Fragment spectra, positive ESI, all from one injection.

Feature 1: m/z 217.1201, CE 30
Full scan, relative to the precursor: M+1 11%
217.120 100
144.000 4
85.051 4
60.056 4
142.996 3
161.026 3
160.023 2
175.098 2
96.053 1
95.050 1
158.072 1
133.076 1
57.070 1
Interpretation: Ion formula probably C10H13N6+. This spectrum alone may not be enough to confirm it. RT 2.0 min.

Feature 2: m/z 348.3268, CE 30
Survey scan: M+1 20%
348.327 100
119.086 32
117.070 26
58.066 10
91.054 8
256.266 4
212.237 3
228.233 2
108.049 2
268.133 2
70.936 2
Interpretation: Composition C23H42NO+; not identified further. A better scan would help confirm this. Confidence 0.98. RT 2.0 min.
Peaks:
348.327 = C23H42NO+ precursor
228.233 = C14H30NO+
212.237 = C14H30N+
119.086 = C9H11+
117.070 = C9H9+
91.054 = C7H7+
58.066 = C3H8N+

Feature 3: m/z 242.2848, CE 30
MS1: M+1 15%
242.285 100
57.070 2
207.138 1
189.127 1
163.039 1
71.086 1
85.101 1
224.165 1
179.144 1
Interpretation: Composition C16H36N+; not identified further. RT 2.0 min.

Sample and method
Organism: Homo sapiens
Mass spectrometer: Thermo Q Exactive Plus Orbitrap
Method: HILIC, positive mode
Material: jejunum lumen supernatant
Time: time point 9
Sample: factor: Time point 9
Data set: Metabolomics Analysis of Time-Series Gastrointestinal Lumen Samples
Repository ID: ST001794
